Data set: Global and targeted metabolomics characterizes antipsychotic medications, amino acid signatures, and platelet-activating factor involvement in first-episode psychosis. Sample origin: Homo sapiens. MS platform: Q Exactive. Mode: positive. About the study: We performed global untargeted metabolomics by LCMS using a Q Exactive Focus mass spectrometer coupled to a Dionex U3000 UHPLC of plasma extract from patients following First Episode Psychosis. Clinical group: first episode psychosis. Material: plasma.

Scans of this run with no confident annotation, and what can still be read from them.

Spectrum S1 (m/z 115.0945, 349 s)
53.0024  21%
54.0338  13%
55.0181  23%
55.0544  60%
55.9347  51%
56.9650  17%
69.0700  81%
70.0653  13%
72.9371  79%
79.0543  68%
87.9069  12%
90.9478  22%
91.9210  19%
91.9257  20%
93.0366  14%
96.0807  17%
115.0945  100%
[M+H]+ of C6H11NO; best candidate, uncertain: Caprolactam, OC1=NCCCCC1. What was isolated is the M+1 isotope of that ion. Confidence 0.67.

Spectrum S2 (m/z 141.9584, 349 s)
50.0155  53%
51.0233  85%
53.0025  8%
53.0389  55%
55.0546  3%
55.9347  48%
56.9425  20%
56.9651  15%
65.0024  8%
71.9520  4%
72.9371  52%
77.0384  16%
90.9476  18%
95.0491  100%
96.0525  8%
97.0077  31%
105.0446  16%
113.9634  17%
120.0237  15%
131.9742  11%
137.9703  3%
Likely iron adduct ion: FeC3H4NO2+. Confidence 0.97.

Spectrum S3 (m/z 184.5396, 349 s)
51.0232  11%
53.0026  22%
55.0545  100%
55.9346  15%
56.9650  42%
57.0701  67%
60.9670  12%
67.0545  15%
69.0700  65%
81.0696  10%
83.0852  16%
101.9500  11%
Unknown.

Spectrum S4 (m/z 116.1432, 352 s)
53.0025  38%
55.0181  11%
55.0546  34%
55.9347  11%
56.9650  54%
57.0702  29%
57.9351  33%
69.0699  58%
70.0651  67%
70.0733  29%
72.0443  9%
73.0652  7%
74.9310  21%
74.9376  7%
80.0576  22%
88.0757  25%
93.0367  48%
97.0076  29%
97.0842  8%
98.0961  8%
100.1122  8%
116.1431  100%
Precursor loses C3H9N to 57.0702. Tentative composition C7H18N+. This spectrum alone may not be enough to confirm it. Some main peaks are unassigned, so the spectrum may be mixed.

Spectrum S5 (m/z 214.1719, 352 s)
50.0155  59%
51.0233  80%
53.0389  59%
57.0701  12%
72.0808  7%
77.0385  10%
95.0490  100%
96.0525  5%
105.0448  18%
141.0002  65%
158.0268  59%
Unassigned.

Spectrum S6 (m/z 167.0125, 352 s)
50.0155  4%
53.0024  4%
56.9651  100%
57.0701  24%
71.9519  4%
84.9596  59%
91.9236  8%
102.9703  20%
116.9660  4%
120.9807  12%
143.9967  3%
Reads as inorganic or metal-containing ion. Confidence 0.80.

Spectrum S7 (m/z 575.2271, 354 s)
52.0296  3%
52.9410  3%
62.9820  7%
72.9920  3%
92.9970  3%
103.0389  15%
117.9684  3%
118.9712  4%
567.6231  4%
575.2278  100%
Low-mass fragments fit 103.0389 C4H7O3+, 72.9920 C2HO3+.

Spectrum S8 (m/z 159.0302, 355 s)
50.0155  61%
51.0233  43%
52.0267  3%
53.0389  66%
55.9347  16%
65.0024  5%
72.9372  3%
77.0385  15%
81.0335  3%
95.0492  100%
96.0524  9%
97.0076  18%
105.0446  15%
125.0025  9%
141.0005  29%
Composition C6H8NO2S+; not identified further. Class: Benzene and substituted derivatives. What was isolated is the M+1 isotope of that ion. Confidence 0.98.

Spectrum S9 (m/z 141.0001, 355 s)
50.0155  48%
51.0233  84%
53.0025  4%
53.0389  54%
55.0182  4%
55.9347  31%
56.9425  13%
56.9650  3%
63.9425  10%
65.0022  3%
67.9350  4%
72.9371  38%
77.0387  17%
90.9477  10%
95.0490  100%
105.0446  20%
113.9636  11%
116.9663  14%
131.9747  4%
Composition C6H5O2S+; not identified further. Some main peaks are unassigned, so the spectrum may be mixed.

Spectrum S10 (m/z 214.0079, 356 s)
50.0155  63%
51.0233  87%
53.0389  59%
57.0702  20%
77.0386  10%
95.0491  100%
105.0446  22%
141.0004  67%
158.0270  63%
Candidate ion formulas, none certain: C9H9ClNOS+, score 0.44; C8H9NO2PS+, score 0.12.

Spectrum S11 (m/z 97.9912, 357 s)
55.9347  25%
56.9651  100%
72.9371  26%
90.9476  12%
Reads as inorganic or metal-containing ion. Confidence 0.80.

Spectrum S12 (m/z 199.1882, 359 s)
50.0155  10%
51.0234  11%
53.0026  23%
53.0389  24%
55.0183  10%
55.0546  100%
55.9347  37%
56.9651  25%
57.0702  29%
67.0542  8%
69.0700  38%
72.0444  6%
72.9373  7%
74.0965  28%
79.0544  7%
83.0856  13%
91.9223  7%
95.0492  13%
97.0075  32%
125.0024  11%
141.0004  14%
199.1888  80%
Low-mass fragments fit 74.0965 C4H12N+.

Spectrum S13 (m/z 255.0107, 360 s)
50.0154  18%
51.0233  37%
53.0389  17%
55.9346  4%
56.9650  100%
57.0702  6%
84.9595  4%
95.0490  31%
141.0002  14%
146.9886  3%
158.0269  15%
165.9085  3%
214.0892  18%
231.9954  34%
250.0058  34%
Low-mass fragments fit 53.0389 C4H5+, 51.0233 C4H3+.

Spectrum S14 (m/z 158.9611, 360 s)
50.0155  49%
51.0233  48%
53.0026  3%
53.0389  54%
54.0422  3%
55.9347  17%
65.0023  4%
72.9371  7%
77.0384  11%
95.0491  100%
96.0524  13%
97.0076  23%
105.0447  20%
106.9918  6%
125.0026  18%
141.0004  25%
Unknown.

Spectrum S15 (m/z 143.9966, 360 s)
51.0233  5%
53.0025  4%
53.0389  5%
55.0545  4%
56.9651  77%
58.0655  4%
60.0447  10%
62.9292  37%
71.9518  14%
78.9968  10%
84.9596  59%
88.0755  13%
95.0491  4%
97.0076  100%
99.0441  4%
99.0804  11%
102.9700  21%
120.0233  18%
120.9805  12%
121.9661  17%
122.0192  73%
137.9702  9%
Reads as inorganic or metal-containing ion. This scan alone may not settle the call. Confidence 0.78.

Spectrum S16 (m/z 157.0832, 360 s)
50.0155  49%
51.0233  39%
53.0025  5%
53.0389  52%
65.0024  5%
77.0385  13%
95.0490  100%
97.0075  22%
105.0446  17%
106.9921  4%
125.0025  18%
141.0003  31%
Tentative composition C6H14NaO3+. This spectrum alone may not be enough to confirm it.

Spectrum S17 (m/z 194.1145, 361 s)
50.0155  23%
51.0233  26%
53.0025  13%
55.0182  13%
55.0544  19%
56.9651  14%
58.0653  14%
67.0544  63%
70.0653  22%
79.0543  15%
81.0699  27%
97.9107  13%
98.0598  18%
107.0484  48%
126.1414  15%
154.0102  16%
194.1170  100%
Tentative composition C11H16NO2+. Confidence 0.83.

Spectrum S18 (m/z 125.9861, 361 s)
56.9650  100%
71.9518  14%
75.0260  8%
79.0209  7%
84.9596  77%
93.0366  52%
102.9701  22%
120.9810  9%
Reads as inorganic or metal-containing ion. Confidence 0.80.

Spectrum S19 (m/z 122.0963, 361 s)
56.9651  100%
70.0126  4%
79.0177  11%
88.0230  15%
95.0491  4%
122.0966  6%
Composition C8H12N+; not identified further. This scan alone may not settle the call. Some main peaks are unassigned, so the spectrum may be mixed.

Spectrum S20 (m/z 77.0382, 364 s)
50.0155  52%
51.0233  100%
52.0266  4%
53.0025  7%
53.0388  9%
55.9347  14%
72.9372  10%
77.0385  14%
Tentative composition C6H5+. Confidence 0.67.

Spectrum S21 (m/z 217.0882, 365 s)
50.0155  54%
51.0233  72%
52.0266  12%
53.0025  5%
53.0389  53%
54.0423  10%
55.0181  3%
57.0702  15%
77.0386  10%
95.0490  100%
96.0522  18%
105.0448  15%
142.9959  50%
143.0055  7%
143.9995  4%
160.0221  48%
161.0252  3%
Low-mass fragments fit 95.0490 C6H7O+, 57.0702 C4H9+, 53.0389 C4H5+, 51.0233 C4H3+. Candidate ion formulas, none certain: C10H17O3S+, score 0.09.

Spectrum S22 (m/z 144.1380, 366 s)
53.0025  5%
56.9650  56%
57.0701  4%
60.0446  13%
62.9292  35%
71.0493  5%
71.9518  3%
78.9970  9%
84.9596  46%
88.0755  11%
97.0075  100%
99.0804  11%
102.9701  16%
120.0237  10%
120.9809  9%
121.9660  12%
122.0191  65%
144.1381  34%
Precursor loses C2H7N to 99.0804, C4H8 to 88.0755. Composition C8H18NO+; not identified further. This scan alone may not settle the call. Some main peaks are unassigned, so the spectrum may be mixed.
